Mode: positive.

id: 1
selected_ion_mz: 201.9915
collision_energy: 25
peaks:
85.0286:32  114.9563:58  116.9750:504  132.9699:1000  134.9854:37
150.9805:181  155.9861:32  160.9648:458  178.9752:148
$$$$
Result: Reads as inorganic or metal-containing ion. Confidence 0.80.

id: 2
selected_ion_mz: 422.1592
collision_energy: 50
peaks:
70.0653:59 [C4H8N+]  166.0421:54 [C9H9ClN+]  182.0562:796 [C7H8N3O3+]  192.0767:71 [C9H10N3O2+]  194.0607:74 [C13H8NO+]
209.0842:186 [C11H14ClN2+]  210.0874:1000 [C9H12N3O3+]  239.1141:115 [C10H15N4O3+]
$$$$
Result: Ion C19H25ClN5O4+, likely [M+H]+ of C19H24ClN5O4; structure open. Confidence 0.82.
Possible structures for C19H24ClN5O4 [M+H]+ (probability): O=c1n(CCCN2CCN(c3ccc(O)c(Cl)c3)CC2)nc2n1C=CC(O)C2O (0.50); not listed (0.50)

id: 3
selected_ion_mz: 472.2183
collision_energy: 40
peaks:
116.9210:48  143.8592:50  165.0914:1000 [C10H13O2+]  184.8708:48  189.0406:105 [C7H9O6+]
221.0811:159 [C12H13O4+]  245.0042:55  261.1484:63 [C16H21O3+]  266.1026:49 [C13H16NO5+]  297.0430:54
315.0544:110  332.0701:52  358.4369:51  373.0587:49  427.3606:56
432.9254:53  433.7214:52  442.1465:52
$$$$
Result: Tentative composition C22H34NO10+. A better scan would help confirm this. Confidence 0.70.
Possible structures for C22H30O10 [M+NH4]+ (probability): alpha-CEHC glucuronide, Cc1c(C)c2c(c(C)c1OC1OC(C(=O)O)C(O)C(O)C1O)CCC(C)(CCC(=O)O)O2 (0.11); not listed (0.89)

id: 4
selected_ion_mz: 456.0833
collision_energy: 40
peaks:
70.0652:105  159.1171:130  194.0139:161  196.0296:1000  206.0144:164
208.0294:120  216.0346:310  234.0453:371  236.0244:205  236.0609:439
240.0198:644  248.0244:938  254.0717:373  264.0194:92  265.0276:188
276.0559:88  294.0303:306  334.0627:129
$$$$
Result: Neutral losses: C6H10O5 to 294.0303. By mass alone: 159.1171 C12H15+, 70.0652 C4H8N+.

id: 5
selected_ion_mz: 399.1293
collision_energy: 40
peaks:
55.0542:32  71.0855:32  85.0283:48 [C4H5O2+]  95.0493:1000 [C6H7O+]  95.9722:32
101.0601:34  129.0541:34  131.0333:32
$$$$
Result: The ion is C18H23O10+. A better scan would help confirm this. Confidence 0.95.

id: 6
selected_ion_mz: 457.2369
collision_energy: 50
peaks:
60.0808:107 [C3H10N+]  79.0543:53 [C6H7+]  81.0699:150 [C6H9+]  84.0807:73 [C5H10N+]  85.0286:1000 [C4H5O2+]
88.0393:99 [C3H6NO2+]  91.0542:125 [C7H7+]  93.0697:47 [C7H9+]  105.0700:186 [C8H9+]  130.0863:43 [C6H12NO2+]
131.0854:73 [C10H11+]  133.1009:69 [C10H13+]  144.1017:108 [C7H14NO2+]  147.1169:81 [C11H15+]  213.2196:39
319.1281:34  423.4393:35  427.6848:36
$$$$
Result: Tentative composition C22H37N2O6S+. Confidence 0.58.

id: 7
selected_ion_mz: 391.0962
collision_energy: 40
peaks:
79.0540:33  85.0284:36  93.0700:35  105.0700:38  107.0494:1000 [C7H7O+]
107.0854:58 [C8H11+]  108.0524:36  144.0806:57 [C10H10N+]  146.0603:262 [C9H8NO+]  149.0236:173 [C8H5O3+]
149.0962:34  187.0059:265 [C7H7O4S+]  188.0708:982 [C11H10NO2+]  288.8735:33  311.0233:43
311.1398:43 [C18H19N2O3+ (loss of SO3)]  351.6698:33  374.0719:40
$$$$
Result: Ion C18H19N2O6S+, likely [M+H]+ of C18H18N2O6S; structure open. Confidence 0.81.

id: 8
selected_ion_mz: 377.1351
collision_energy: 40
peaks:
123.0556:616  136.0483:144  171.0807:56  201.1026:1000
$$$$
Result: Ion C19H23N2O4S+, likely [M+H]+ of C19H22N2O4S; structure open. Class: Benzothiazepines. What was isolated is the M+2 isotope of that ion. Confidence 0.84.

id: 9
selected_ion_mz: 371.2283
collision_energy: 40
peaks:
55.0543:60 [C4H7+]  69.0700:44 [C5H9+]  81.0699:81 [C6H9+]  85.0286:95 [C4H5O2+]  87.0443:61 [C4H7O2+]
89.0601:1000 [C4H9O2+]  91.0575:113  93.0700:59 [C7H9+]  101.0599:69 [C5H9O2+]  133.0861:147 [C6H13O3+]
135.1172:61 [C10H15+]  178.2272:151  211.0644:216  229.0754:95  237.0439:89
255.0547:239  273.0646:75  285.0110:49
$$$$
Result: [M+H]+ of C16H34O9; best candidate, uncertain: Octaethylene glycol, OCCOCCOCCOCCOCCOCCOCCOCCO. Confidence 0.59.
Possible structures for C16H34O9 [M+H]+ (probability): Octaethylene glycol, OCCOCCOCCOCCOCCOCCOCCOCCO (0.59); not listed (0.41)

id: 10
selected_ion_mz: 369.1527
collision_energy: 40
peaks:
63.0716:66  69.0700:106 [C5H9+]  81.0700:159 [C6H9+]  83.0855:93 [C6H11+]  93.0699:106 [C7H9+]
107.0857:73 [C8H11+]  109.1014:265 [C8H13+]  116.0018:100  134.0122:66  135.1169:154 [C10H15+]
147.1167:85 [C11H15+]  153.1277:109 [C10H17O+]  193.1203:1000 [C10H18NaO2+]  199.0218:136 [C6H8NaO6+]  217.0322:96 [C6H10NaO7+]
224.0956:90  265.1230:130  283.1326:115
$$$$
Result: Tentative composition C16H26NaO8+. Confidence 0.80.

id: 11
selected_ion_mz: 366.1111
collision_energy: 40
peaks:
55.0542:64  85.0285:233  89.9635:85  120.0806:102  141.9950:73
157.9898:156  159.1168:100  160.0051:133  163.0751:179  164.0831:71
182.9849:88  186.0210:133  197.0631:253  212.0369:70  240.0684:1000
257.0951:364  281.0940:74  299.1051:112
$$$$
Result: Reads as iron adduct ion (FeC15H24N3O4+). Confidence 0.63.

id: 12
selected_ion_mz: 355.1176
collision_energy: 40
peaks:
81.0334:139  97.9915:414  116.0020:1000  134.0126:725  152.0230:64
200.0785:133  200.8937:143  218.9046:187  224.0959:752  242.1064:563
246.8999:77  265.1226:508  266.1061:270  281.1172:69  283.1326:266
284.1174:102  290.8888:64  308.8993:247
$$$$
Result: Tentative composition C20H19O6+. Another ion of the same compound would help confirm this. Much of the strong signal is not assigned to this ion.

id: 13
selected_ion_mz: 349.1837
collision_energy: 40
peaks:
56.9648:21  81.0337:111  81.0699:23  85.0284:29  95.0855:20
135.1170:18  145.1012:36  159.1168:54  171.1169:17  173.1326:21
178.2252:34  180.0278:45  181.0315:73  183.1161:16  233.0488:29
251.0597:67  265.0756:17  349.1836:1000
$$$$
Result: The ion is C14H30NaO8+. Another ion of the same compound would help confirm this.

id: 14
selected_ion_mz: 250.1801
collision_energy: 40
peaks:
55.0542:53 [C4H7+]  56.9649:162  58.0653:1000 [C3H8N+]  84.9599:53  91.0540:45 [C7H7+]
105.0701:45 [C8H9+]  116.9661:52  120.0806:39  137.9572:39  160.0280:59
189.0433:74  189.9715:47  199.0257:66  207.9818:39  209.0487:47
224.9272:54  226.9277:47  227.0600:44
$$$$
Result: [M+H]+ of C15H23NO2; best candidate, uncertain: N,O-Desmethyltramadol, CN(C)CC1CCCCC1(O)c1cccc(O)c1. A better scan would help confirm this. Confidence 0.54.
Possible structures for C15H23NO2 [M+H]+ (probability): N,O-Desmethyltramadol, CN(C)CC1CCCCC1(O)c1cccc(O)c1 (0.54); COc1cccc(C2(O)CCCC2CN(C)C)c1 (0.03); not listed (0.43)

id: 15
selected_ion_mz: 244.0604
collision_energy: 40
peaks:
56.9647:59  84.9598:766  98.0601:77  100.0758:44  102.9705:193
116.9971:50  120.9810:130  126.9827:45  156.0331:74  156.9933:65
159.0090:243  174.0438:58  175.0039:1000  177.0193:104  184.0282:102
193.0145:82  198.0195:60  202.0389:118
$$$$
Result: Reads as calcium adduct ion (CaC8H13N4ONa+). Confidence 0.55.

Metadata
Species named by the depositors: Homo sapiens
Study: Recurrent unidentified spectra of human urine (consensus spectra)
